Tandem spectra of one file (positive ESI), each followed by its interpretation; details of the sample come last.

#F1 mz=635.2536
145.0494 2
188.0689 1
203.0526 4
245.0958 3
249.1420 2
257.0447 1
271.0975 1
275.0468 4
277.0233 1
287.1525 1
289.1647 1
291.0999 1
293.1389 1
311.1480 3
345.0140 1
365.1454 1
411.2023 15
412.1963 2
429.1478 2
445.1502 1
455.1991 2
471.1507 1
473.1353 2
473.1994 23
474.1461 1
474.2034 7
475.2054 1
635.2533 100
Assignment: C26H44NaO16+; most likely C26H44O16 as [M+Na]+. No structure assigned. A better scan would help confirm this. Retention time: 3.1 min.
Peak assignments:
  m/z 635.2533 precursor
  m/z 473.1994 C20H34NaO11+
  m/z 471.1507 C19H28NaO12+
  m/z 365.1454 C15H25O10+
  m/z 311.1480 C14H24NaO6+
  m/z 293.1389 C16H21O5+
  m/z 289.1647 C14H25O6+
  m/z 271.0975 C16H15O4+
  m/z 257.0447 C14H9O5+
  m/z 245.0958 C18H13O+
  m/z 203.0526 C6H12NaO6+
  m/z 145.0494 C6H9O4+
Candidates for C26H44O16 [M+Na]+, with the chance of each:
  CC(CC=CCC(C)C(CC(=O)O)OC1OC(CO)C(O)C(O)C1O)C(CC(=O)O)OC1OC(CO)C(O)C(O)C1O, p=0.15
  not listed, p=0.85

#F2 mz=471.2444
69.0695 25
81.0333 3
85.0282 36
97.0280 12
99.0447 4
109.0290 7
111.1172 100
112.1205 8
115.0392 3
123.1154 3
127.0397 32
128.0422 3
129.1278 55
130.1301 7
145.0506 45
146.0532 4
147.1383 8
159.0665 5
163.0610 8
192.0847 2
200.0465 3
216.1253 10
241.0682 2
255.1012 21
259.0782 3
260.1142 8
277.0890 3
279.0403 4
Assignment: Tentatively CC(C)CCC(O)CCOC1OC(CO)C(O)C(O)C1OC1OC(CO)C(O)C(O)C1O or a related isomer (C20H38O12, [M+H]+). Class: Fatty Acyls. Retention time: 3.1 min.
Peak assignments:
  m/z 255.1012 C16H15O3+
  m/z 163.0610 C6H11O5+
  m/z 159.0665 C7H11O4+
  m/z 147.1383 C8H19O2+
  m/z 145.0506 C6H9O4+
  m/z 129.1278 C8H17O+
  m/z 127.0397 C6H7O3+
  m/z 111.1172 C8H15+
  m/z 109.0290 C6H5O2+
  m/z 99.0447 C5H7O2+
  m/z 97.0280 C5H5O2+
  m/z 85.0282 C4H5O2+
  m/z 69.0695 C5H9+
Candidates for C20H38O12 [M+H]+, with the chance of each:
  CC(C)CCC(O)CCOC1OC(CO)C(O)C(O)C1OC1OC(CO)C(O)C(O)C1O, p=0.68
  not listed, p=0.32

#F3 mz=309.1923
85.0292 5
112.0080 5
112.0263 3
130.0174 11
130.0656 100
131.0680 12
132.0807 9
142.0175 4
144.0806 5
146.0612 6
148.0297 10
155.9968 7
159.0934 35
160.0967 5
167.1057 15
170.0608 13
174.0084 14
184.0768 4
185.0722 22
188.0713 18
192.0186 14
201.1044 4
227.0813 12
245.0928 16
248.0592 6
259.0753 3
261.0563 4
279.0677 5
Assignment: The ion is C14H29O7+. A better scan would help confirm this. Much of the strong signal is not assigned to this ion. Retention time: 3.1 min.

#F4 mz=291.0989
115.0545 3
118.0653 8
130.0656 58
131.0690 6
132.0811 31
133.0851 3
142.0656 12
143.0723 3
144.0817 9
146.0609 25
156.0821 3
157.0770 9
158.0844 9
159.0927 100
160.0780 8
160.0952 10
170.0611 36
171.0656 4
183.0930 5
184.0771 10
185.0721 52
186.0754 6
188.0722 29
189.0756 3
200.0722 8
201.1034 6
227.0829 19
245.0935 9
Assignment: Tentatively Malonyltryptophan, O=C(O)CC(=O)NC(Cc1c[nH]c2ccccc12)C(=O)O (C14H14N2O5, [M+H]+). Class: Carboxylic acids and derivatives. Retention time: 3.1 min.
Peak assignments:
  m/z 245.0935 C13H13N2O3+ (CH2O2 lost)
  m/z 227.0829 C13H11N2O2+ (CH2O2 + H2O lost)
  m/z 201.1034 C12H13N2O+ (C2H2O4 lost)
  m/z 200.0722 C12H10NO2+ (C2H5NO3 lost)
  m/z 188.0722 C11H10NO2+
  m/z 185.0721 C11H9N2O+
  m/z 184.0771 C12H10NO+
  m/z 183.0930 C12H11N2+
  m/z 170.0611 C11H8NO+
  m/z 159.0927 C10H11N2+
  m/z 157.0770 C10H9N2+
  m/z 146.0609 C9H8NO+
  m/z 144.0817 C10H10N+
  m/z 142.0656 C10H8N+
  m/z 132.0811 C9H10N+
  m/z 130.0656 C9H8N+
  m/z 118.0653 C8H8N+
Candidates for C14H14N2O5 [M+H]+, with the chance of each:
  Malonyltryptophan, O=C(O)CC(=O)NC(Cc1c[nH]c2ccccc12)C(=O)O, p=0.67
  not listed, p=0.33

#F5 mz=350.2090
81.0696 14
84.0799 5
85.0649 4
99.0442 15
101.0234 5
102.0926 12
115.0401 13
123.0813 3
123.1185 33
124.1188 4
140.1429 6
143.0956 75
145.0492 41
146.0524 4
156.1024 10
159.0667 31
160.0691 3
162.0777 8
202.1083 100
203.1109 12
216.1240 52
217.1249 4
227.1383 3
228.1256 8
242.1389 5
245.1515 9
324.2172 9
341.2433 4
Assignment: C18H28N3O4+; most likely C18H27N3O4 as [M+H]+. No structure assigned. A better scan would help confirm this. Retention time: 3.2 min.
Peak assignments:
  m/z 245.1515 C11H21N2O4+
  m/z 242.1389 C12H20NO4+
  m/z 216.1240 C10H18NO4+
  m/z 202.1083 C9H16NO4+
  m/z 159.0667 C7H11O4+
  m/z 156.1024 C8H14NO2+
  m/z 145.0492 C6H9O4+
  m/z 140.1429 C9H18N+
  m/z 115.0401 C5H7O3+
  m/z 102.0926 C5H12NO+
  m/z 101.0234 C4H5O3+
  m/z 99.0442 C5H7O2+
  m/z 81.0696 C6H9+

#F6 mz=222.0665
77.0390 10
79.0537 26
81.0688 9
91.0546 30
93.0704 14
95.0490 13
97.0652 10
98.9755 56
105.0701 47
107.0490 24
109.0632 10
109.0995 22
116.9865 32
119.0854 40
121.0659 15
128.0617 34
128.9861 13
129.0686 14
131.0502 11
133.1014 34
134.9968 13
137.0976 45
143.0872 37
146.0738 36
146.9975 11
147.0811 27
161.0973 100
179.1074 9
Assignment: Low-mass fragments fit 133.1014 C10H13+, 119.0854 C9H11+, 105.0701 C8H9+, 93.0704 C7H9+, 91.0546 C7H7+, 79.0537 C6H7+, 77.0390 C6H5+. Possible markers: 91.0546 (benzyl or tropylium). No formula scored well. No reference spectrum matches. Retention time: 3.2 min.

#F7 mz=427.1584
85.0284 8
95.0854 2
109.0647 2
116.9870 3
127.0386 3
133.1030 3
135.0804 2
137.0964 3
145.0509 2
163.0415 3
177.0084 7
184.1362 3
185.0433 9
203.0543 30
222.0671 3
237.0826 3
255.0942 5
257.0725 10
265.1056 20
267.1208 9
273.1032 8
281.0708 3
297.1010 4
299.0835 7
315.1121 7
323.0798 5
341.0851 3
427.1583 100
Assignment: C18H28NaO10+; most likely C18H28O10 as [M+Na]+. No structure assigned. Retention time: 3.2 min.
Peak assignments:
  m/z 427.1583 precursor
  m/z 341.0851 C13H18NaO9+ (C5H10O lost)
  m/z 267.1208 C12H20NaO5+
  m/z 265.1056 C12H18NaO5+
  m/z 222.0671 C15H10O2+•
  m/z 203.0543 C6H12NaO6+
  m/z 185.0433 C6H10NaO5+
  m/z 145.0509 C6H9O4+
  m/z 137.0964 C9H13O+
  m/z 135.0804 C9H11O+
  m/z 127.0386 C6H7O3+
  m/z 109.0647 C7H9O+
  m/z 95.0854 C7H11+
  m/z 85.0284 C4H5O2+

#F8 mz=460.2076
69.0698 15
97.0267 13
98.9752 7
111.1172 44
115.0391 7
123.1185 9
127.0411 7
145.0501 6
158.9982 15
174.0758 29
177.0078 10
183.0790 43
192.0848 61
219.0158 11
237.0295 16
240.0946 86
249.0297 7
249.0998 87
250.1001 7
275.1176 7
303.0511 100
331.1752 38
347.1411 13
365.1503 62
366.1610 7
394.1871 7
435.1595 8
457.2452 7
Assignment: Low-mass fragments fit 115.0391 C5H7O3+, 111.1172 C8H15+, 69.0698 C5H9+. No formula scored well. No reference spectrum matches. Retention time: 3.3 min.

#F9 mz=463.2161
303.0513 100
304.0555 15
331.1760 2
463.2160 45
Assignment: Best ion formula, uncertain: C19H36NaO11+. A better scan would help confirm this. Much of the strong signal is not assigned to this ion. Retention time: 3.3 min.

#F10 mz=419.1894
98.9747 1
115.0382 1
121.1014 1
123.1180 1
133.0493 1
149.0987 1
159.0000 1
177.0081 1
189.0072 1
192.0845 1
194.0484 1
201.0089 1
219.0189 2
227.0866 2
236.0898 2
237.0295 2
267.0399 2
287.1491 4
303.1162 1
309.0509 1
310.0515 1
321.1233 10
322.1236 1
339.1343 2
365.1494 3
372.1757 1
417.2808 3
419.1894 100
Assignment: Low-mass fragments fit 123.1180 C9H15+, 121.1014 C9H13+. No formula scored well. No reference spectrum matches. Retention time: 3.3 min.

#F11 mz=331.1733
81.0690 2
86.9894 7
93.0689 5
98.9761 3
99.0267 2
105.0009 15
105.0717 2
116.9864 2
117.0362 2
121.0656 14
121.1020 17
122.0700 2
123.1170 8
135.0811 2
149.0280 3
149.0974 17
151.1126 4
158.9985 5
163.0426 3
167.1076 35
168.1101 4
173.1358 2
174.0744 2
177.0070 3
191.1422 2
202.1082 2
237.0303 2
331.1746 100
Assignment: C14H28NaO7+; most likely C14H28O7 as [M+Na]+. No structure assigned. Class: Fatty Acyls. Another ion of the same compound would help confirm this. Retention time: 3.3 min.
Peak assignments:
  m/z 331.1746 precursor
  m/z 191.1422 C11H20NaO+
  m/z 167.1076 C10H15O2+
  m/z 151.1126 C10H15O+
  m/z 149.0974 C10H13O+
  m/z 135.0811 C9H11O+
  m/z 123.1170 C9H15+
  m/z 121.1020 C9H13+
  m/z 121.0656 C8H9O+

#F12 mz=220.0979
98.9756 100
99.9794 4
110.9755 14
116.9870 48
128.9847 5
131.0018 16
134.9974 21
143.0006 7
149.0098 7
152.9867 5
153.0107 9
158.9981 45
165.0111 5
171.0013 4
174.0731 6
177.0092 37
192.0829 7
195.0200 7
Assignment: Probably not a sample metabolite as such: calcium adduct ion, CaC6H18N3O3+. Retention time: 3.3 min.

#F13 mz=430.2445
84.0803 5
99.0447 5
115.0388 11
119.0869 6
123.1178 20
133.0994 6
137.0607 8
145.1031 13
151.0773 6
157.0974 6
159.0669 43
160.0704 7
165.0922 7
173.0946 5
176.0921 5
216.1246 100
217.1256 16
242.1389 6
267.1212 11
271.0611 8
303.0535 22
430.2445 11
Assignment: Low-mass fragments fit 165.0922 C10H13O2+, 137.0607 C8H9O2+, 123.1178 C9H15+, 115.0388 C5H7O3+, 99.0447 C5H7O2+, 84.0803 C5H10N+. No formula scored well. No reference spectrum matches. Retention time: 3.4 min.

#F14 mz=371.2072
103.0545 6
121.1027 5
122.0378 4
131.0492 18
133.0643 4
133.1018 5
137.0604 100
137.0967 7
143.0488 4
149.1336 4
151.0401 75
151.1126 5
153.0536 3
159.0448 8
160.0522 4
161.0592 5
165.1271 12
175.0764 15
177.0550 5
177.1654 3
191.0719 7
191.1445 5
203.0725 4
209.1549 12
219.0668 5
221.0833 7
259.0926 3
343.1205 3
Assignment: C19H31O7+; most likely C19H30O7 as [M+H]+. No structure assigned. Retention time: 3.4 min.
Peak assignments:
  m/z 209.1549 C13H21O2+
  m/z 191.1445 C13H19O+
  m/z 191.0719 C11H11O3+
  m/z 177.0550 C10H9O3+
  m/z 175.0764 C11H11O2+
  m/z 165.1271 C11H17O+
  m/z 159.0448 C10H7O2+
  m/z 151.1126 C10H15O+
  m/z 151.0401 C8H7O3+
  m/z 143.0488 C10H7O+
  m/z 137.0967 C9H13O+
  m/z 137.0604 C8H9O2+
  m/z 133.1018 C10H13+
  m/z 131.0492 C9H7O+
  m/z 103.0545 C8H7+

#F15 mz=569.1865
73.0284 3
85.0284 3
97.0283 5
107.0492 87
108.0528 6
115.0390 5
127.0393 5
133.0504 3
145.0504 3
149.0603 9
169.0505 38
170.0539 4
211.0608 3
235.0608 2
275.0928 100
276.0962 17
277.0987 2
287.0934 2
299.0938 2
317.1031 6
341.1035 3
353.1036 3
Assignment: C26H33O14+; most likely C26H32O14 as [M+H]+. No structure assigned. Retention time: 3.4 min.
Peak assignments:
  m/z 317.1031 C17H17O6+
  m/z 275.0928 C15H15O5+
  m/z 169.0505 C8H9O4+
  m/z 149.0603 C9H9O2+
  m/z 127.0393 C6H7O3+
  m/z 115.0390 C5H7O3+
  m/z 107.0492 C7H7O+
  m/z 97.0283 C5H5O2+
Candidates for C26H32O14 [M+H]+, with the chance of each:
  O=C(CCc1ccc(O)cc1)c1c(O)cc(O)cc1OC1OC(COC2OCC(O)C(O)C2O)C(O)C(O)C1O, p=0.30
  Phloretin xylosyl-galactoside, O=C(CCc1ccc(O)cc1)c1c(O)cc(O)cc1OC1OC(CO)C(O)C(O)C1OC1OC(CO)C(O)C1O, p=0.04
  not listed, p=0.66

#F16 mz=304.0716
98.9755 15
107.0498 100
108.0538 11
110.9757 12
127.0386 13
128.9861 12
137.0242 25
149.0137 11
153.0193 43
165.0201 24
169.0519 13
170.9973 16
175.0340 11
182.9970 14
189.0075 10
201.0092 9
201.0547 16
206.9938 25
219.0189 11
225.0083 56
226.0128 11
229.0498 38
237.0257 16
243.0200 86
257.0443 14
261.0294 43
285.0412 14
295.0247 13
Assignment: Probably not a sample metabolite as such: calcium adduct ion, CaC10H18NO7+. Retention time: 3.5 min.

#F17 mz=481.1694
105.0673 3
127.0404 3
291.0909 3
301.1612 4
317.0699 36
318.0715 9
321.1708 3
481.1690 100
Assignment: The ion is C21H30NaO11+. A better scan would help confirm this. Retention time: 3.6 min.

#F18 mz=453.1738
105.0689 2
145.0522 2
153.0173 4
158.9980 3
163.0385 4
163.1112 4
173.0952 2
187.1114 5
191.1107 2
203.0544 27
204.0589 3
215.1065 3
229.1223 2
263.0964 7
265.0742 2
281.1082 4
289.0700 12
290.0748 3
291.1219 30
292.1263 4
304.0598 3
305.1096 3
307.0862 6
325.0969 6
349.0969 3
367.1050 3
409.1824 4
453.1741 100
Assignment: Best ion formula, uncertain: C20H30NaO10+. A better scan would help confirm this. Retention time: 3.6 min.

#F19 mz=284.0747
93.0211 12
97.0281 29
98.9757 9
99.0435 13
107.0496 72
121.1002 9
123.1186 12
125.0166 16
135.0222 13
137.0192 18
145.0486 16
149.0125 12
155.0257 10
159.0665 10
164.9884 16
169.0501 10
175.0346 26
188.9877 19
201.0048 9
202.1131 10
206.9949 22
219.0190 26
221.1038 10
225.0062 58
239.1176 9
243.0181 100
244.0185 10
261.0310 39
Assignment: Likely metal adduct ion. Retention time: 3.6 min.

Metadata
Species: Malus domestica
Mass spectrometer: maXis
Extract: methanol-water (4:1)
Strain: Ribston Pippin
Material: apple cider
Method: maXis Impact, C18, positive
MassIVE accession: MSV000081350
